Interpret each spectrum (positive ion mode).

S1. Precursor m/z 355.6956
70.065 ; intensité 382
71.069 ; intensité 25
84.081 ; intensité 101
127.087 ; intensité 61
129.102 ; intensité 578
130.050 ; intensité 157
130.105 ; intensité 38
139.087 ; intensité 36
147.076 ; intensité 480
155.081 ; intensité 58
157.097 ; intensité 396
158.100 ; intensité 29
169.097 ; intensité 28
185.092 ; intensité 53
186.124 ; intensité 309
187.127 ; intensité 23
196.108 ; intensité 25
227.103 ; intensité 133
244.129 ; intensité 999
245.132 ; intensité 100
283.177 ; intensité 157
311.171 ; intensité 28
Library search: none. No confident formula. Low-mass fragments fit 84.081 C5H10N+, 70.065 C4H8N+. Often a marker: 70.065 (proline immonium); isomers are possible. It comes off at 0.6 min.

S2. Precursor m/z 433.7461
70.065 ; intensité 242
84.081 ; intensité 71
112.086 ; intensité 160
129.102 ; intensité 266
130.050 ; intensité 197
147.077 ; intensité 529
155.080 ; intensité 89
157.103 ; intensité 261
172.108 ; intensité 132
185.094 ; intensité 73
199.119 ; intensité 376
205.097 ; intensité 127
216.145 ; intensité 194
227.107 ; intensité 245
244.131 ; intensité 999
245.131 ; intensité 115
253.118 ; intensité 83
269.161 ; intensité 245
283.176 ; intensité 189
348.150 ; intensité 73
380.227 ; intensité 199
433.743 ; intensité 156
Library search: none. No confident formula. Low-mass fragments fit 84.081 C5H10N+, 70.065 C4H8N+. Often a marker: 70.065 (proline immonium); isomers are possible. It comes off at 0.6 min.

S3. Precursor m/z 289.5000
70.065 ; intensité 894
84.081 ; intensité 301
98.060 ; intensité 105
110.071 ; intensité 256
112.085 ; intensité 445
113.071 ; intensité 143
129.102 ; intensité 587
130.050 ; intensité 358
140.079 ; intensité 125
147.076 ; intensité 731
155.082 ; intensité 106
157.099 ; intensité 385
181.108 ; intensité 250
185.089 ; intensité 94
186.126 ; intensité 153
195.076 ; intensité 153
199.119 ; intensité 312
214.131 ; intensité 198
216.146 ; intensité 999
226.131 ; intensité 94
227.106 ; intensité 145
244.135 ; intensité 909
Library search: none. No confident formula. Low-mass fragments fit 84.081 C5H10N+, 70.065 C4H8N+. Often a marker: 84.081 (lysine or pipecolate immonium), 70.065 (proline immonium); isomers are possible. It comes off at 0.6 min.

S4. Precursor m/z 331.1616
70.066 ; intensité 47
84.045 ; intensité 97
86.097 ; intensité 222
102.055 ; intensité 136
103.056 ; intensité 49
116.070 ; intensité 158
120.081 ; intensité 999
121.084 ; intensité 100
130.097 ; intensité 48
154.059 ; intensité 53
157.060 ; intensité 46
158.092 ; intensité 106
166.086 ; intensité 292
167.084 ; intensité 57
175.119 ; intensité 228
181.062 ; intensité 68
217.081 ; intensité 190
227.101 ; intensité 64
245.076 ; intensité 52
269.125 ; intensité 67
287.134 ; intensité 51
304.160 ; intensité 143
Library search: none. No confident formula. Low-mass fragments fit 120.081 C8H10N+, 116.070 C5H10NO2+, 102.055 C4H8NO2+, 86.097 C5H12N+, 84.045 C4H6NO+. Often a marker: 120.081 (phenylalanine immonium), 86.097 (leucine or isoleucine immonium); isomers are possible. It comes off at 0.7 min.

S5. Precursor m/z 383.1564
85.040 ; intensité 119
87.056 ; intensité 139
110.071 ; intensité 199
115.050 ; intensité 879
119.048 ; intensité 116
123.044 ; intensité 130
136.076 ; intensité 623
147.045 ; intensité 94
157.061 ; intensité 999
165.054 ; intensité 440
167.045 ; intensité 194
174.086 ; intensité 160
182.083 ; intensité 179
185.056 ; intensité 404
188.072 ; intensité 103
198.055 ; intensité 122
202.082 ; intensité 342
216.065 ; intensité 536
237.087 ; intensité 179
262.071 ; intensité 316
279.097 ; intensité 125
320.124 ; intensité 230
Tentatively Ser-Asn-Tyr, NC(=O)CC(NC(=O)C(N)CO)C(=O)NC(Cc1ccc(O)cc1)C(=O)O or a related isomer (C16H22N4O7, [M+H]+). Likely class: Polypeptides. (p = 0.70). It comes off at 0.7 min.
Peak formulas, by exact mass: 85.040: C3H5N2O+ | 110.071: C5H8N3+ | 115.050: C4H7N2O2+ | 119.048: C8H7O+ | 123.044: C7H7O2+ | 136.076: C8H10NO+ | 147.045: C9H7O2+ | 157.061: C6H9N2O3+ | 165.054: C9H9O3+ | 167.045: C7H7N2O3+ | 174.086: C6H12N3O3+ | 185.056: C7H9N2O4+ | 198.055: C12H8NO2+ | 202.082: C7H12N3O4+ | 216.065: C12H10NO3+ | 237.087: C11H13N2O4+ | 262.071: C13H12NO5+ | 279.097: C13H15N2O5+ | 320.124: C15H18N3O5+ (CH5NO2 lost)
Candidates for C16H22N4O7 [M+H]+, with the chance of each: Ser-Asn-Tyr, NC(=O)CC(NC(=O)C(N)CO)C(=O)NC(Cc1ccc(O)cc1)C(=O)O (70%) | something else (30%)

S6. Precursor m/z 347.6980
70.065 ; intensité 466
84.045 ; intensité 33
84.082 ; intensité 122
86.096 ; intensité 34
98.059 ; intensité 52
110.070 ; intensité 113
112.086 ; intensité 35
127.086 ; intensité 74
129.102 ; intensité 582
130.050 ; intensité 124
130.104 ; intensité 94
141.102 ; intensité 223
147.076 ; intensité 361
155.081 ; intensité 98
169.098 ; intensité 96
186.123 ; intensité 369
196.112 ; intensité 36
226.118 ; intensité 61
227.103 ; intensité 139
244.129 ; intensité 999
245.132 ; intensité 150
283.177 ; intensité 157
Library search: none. No confident formula. Low-mass fragments fit 129.102 C6H13N2O+, 70.065 C4H8N+. Often a marker: 70.065 (proline immonium); isomers are possible. It comes off at 0.7 min.

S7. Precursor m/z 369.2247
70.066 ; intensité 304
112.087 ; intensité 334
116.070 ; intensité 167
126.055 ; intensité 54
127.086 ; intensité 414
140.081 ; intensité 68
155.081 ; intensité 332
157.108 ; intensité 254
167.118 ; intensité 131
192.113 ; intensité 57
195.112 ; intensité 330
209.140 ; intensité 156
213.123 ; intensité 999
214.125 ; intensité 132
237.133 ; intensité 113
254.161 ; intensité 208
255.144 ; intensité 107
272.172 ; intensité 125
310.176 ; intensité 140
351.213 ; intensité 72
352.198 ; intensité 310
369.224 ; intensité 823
[M+H]+ of C16H28N6O4; probably H-arg-pro-pro-oh sulfate salt, NC(N)=NCCCC(N)C(=O)N1CCCC1C(=O)N1CCCC1C(=O)O or a near isomer. Likely class: Polypeptides. (p = 0.77). It comes off at 0.8 min.
Peak formulas, by exact mass: 70.066: C4H8N+ | 112.087: C5H10N3+ | 116.070: C5H10NO2+ | 126.055: C6H8NO2+ | 127.086: C6H11N2O+ | 140.081: C6H10N3O+ | 155.081: C7H11N2O2+ | 157.108: C6H13N4O+ | 167.118: C9H15N2O+ | 192.113: C10H14N3O+ | 195.112: C10H15N2O2+ | 209.140: C10H17N4O+ | 213.123: C10H17N2O3+ | 237.133: C11H17N4O2+ | 254.161: C11H20N5O2+ | 255.144: C11H19N4O3+ | 272.172: C11H22N5O3+ (C5H7NO lost) | 310.176: C15H24N3O4+ (CH5N3 lost) | 351.213: C16H27N6O3+ (H2O lost) | 352.198: C16H26N5O4+ (NH3 lost) | 369.224: C16H29N6O4+ (precursor)
Candidates for C16H28N6O4 [M+H]+, with the chance of each: H-arg-pro-pro-oh sulfate salt, NC(N)=NCCCC(N)C(=O)N1CCCC1C(=O)N1CCCC1C(=O)O (77%) | something else (23%)

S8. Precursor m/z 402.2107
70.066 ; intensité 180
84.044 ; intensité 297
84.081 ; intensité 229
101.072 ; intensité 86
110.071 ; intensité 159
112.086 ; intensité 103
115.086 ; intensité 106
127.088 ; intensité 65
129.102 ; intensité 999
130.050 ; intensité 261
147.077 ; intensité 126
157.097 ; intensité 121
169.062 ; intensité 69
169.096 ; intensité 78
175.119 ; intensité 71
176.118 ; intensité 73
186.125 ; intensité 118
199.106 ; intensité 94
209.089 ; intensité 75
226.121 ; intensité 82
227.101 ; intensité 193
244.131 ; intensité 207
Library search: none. No confident formula. Low-mass fragments fit 115.086 C5H11N2O+, 101.072 C4H9N2O+, 84.081 C5H10N+, 84.044 C4H6NO+. Often a marker: 84.081 (lysine or pipecolate immonium), 84.044 (glutamate or glutamine fragment); isomers are possible. It comes off at 0.8 min.

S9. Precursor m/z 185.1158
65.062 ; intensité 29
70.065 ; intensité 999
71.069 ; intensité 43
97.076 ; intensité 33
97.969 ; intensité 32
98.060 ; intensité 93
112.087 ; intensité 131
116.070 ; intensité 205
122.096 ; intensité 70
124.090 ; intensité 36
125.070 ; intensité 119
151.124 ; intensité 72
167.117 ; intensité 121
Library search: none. No confident formula. Low-mass fragments fit 122.096 C8H12N+, 116.070 C5H10NO2+. It comes off at 0.8 min.

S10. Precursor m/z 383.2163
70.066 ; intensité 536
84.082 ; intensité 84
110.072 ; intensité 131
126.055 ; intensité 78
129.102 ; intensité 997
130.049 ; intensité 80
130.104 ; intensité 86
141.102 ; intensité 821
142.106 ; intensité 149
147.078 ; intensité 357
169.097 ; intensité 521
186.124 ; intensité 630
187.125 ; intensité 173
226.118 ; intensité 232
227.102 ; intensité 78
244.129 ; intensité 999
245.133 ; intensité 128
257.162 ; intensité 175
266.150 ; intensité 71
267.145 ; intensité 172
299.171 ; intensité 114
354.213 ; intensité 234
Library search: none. Tentative formulas, best first: C19H31N2O6+ 0.18. Low-mass fragments fit 130.049 C5H8NO3+, 84.082 C5H10N+, 70.066 C4H8N+. Often a marker: 70.066 (proline immonium); isomers are possible. It comes off at 0.8 min.

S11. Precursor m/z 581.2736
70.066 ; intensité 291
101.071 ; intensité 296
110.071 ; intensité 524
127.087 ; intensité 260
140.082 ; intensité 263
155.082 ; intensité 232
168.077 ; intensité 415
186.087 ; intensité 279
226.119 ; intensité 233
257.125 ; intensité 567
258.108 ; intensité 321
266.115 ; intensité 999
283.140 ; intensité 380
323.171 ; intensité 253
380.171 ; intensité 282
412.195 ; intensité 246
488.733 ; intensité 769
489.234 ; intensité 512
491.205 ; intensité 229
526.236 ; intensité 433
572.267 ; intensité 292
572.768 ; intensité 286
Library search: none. No confident formula. Low-mass fragments fit 101.071 C4H9N2O+, 70.066 C4H8N+. Often a marker: 70.066 (proline immonium); isomers are possible. It comes off at 0.8 min.

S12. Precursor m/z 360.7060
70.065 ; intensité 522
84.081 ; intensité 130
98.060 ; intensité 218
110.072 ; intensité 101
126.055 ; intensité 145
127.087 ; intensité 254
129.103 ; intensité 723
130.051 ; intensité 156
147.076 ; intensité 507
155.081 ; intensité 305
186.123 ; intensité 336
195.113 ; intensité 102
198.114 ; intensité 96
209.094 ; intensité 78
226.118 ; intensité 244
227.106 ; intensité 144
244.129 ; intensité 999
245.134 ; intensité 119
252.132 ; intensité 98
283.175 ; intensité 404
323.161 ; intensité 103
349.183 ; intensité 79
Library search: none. No confident formula. Low-mass fragments fit 129.103 C6H13N2O+, 127.087 C6H11N2O+, 84.081 C5H10N+, 70.065 C4H8N+. Often a marker: 70.065 (proline immonium); isomers are possible. It comes off at 0.9 min.

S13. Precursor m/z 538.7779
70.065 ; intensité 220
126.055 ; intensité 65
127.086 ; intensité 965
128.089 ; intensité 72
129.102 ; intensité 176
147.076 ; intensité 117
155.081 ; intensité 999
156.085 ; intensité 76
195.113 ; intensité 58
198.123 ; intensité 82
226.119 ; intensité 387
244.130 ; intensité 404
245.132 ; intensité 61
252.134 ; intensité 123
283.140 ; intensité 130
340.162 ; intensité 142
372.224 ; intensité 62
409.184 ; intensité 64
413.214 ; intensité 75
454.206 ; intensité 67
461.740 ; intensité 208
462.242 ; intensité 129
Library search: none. No confident formula. Low-mass fragments fit 70.065 C4H8N+. Often a marker: 70.065 (proline immonium); isomers are possible. It comes off at 0.9 min.

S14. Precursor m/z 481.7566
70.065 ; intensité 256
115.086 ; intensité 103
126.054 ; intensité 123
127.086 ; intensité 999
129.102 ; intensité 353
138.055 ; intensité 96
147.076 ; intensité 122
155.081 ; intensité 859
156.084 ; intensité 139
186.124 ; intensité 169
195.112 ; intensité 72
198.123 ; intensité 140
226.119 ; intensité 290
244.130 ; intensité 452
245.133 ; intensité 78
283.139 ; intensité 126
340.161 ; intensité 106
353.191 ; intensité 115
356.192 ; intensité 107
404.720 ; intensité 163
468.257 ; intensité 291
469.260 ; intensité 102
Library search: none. No confident formula. Low-mass fragments fit 129.102 C6H13N2O+, 115.086 C5H11N2O+, 70.065 C4H8N+. Often a marker: 70.065 (proline immonium); isomers are possible. It comes off at 0.9 min.

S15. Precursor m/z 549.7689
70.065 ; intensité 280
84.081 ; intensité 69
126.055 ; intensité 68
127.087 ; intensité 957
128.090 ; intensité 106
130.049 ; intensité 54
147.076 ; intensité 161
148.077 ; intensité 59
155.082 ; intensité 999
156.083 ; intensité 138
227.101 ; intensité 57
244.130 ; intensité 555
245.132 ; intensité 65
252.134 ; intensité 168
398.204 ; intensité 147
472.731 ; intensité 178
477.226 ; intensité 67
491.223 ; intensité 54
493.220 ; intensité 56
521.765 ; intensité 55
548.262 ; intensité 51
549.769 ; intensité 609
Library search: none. No confident formula. Low-mass fragments fit 130.049 C5H8NO3+, 126.055 C6H8NO2+, 84.081 C5H10N+, 70.065 C4H8N+. Often a marker: 70.065 (proline immonium); isomers are possible. It comes off at 0.9 min.

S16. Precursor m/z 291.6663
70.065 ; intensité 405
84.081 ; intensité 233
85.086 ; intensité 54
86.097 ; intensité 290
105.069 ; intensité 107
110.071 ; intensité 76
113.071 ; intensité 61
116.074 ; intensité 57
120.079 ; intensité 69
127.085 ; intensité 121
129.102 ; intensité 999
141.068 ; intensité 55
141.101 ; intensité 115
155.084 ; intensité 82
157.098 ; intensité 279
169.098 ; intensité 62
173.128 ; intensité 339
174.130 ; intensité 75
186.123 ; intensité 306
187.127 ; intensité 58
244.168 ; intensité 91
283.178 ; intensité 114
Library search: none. No confident formula. Low-mass fragments fit 86.097 C5H12N+, 84.081 C5H10N+, 70.065 C4H8N+. Often a marker: 86.097 (leucine or isoleucine immonium), 84.081 (lysine or pipecolate immonium), 70.065 (proline immonium); isomers are possible. It comes off at 0.9 min.

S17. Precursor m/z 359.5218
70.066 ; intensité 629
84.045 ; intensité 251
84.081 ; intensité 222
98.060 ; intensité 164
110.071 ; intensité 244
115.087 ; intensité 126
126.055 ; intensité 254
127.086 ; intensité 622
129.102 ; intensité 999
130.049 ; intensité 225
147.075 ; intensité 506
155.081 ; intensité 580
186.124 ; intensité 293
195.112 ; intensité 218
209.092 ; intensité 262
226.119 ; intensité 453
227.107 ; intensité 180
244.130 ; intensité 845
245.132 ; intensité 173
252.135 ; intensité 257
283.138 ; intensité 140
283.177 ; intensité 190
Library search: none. No confident formula. Low-mass fragments fit 147.075 C5H11N2O3+, 130.049 C5H8NO3+, 115.087 C5H11N2O+, 84.081 C5H10N+, 84.045 C4H6NO+, 70.066 C4H8N+. Often a marker: 84.081 (lysine or pipecolate immonium), 84.045 (glutamate or glutamine fragment), 70.066 (proline immonium); isomers are possible. It comes off at 1.0 min.

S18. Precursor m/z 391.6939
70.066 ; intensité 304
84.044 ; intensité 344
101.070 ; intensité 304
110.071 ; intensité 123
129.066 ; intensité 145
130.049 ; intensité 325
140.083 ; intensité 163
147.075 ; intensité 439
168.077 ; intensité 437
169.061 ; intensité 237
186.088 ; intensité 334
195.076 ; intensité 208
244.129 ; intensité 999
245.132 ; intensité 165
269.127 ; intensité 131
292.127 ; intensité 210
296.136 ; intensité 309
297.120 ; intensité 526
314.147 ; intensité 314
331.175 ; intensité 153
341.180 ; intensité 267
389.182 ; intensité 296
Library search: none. No confident formula. Low-mass fragments fit 147.075 C5H11N2O3+, 130.049 C5H8NO3+, 101.070 C4H9N2O+, 84.044 C4H6NO+. Often a marker: 84.044 (glutamate or glutamine fragment); isomers are possible. It comes off at 1.0 min.

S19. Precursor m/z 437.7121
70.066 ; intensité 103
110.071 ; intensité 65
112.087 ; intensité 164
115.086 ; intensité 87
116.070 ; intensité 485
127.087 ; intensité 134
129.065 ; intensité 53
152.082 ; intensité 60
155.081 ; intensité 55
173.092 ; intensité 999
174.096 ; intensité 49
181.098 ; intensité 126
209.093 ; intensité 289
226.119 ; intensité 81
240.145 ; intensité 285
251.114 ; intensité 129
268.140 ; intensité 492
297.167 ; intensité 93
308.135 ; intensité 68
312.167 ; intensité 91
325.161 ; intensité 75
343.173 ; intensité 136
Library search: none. No confident formula. Low-mass fragments fit 127.087 C6H11N2O+, 116.070 C5H10NO2+, 115.086 C5H11N2O+, 70.066 C4H8N+. It comes off at 1.0 min.

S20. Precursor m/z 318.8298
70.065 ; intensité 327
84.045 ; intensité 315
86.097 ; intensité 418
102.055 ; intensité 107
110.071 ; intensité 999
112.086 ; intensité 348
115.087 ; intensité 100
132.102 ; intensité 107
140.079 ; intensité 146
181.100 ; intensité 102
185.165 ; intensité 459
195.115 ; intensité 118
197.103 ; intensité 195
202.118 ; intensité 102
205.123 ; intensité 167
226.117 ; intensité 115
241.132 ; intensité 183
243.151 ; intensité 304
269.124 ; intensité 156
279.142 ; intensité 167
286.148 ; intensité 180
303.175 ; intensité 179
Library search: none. No confident formula. Low-mass fragments fit 115.087 C5H11N2O+, 102.055 C4H8NO2+, 86.097 C5H12N+, 84.045 C4H6NO+, 70.065 C4H8N+. Often a marker: 86.097 (leucine or isoleucine immonium), 84.045 (glutamate or glutamine fragment), 70.065 (proline immonium); isomers are possible. It comes off at 1.0 min.

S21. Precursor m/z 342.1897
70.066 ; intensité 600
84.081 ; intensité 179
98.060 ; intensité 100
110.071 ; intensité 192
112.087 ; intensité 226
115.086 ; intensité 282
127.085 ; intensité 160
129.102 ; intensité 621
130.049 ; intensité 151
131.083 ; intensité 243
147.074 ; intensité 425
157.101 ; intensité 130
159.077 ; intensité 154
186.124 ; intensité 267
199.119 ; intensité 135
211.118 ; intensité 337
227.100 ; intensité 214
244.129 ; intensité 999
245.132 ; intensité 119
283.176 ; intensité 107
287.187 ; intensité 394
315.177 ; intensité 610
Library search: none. No confident formula. Neutral losses: HCN to 315.177. Low-mass fragments fit 157.101 C12H13+, 130.049 C5H8NO3+, 115.086 C5H11N2O+, 84.081 C5H10N+, 70.066 C4H8N+. Often a marker: 84.081 (lysine or pipecolate immonium), 70.066 (proline immonium); isomers are possible. It comes off at 1.0 min.

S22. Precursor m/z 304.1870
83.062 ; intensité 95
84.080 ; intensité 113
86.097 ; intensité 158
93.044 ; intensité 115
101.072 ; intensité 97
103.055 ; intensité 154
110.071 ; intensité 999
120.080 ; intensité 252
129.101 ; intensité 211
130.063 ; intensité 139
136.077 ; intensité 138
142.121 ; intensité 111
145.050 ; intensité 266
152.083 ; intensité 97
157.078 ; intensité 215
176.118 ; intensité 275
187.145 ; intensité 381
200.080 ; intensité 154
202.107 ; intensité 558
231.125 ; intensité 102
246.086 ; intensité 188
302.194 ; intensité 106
C13H26N3O5+; most likely C13H25N3O5 as [M+H]+. No structure assigned. This scan alone may not settle the call. (p = 0.82). It comes off at 1.0 min.
Peak formulas, by exact mass: 84.080: C5H10N+ | 86.097: C5H12N+ | 93.044: C5H5N2+ | 103.055: C8H7+ | 110.071: C5H8N3+ | 120.080: C8H10N+ | 129.101: C6H13N2O+ | 142.121: C8H16NO+ | 145.050: C6H9O4+ | 176.118: C10H14N3+ | 187.145: C9H19N2O2+ | 202.107: C9H16NO4+

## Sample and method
Sample origin: Homo sapiens
Mass spectrometer: maXis
Study design: Saliva from ten healthy volunteers was collected at nine time points over a day, with some time points taken before and after tooth brushing. The study profiles saliva metabolite variation over time and with brushing.
Preparation in this study: Saliva extracted with standard methanol extraction; C18 reversed-phase UHPLC, Bruker maXis Impact, positive mode LC-MS/MS, 12 min gradient.
Time: time point 4
Extract: methanol
Material: saliva
Project: SEED - Saliva Metabolomics
MassIVE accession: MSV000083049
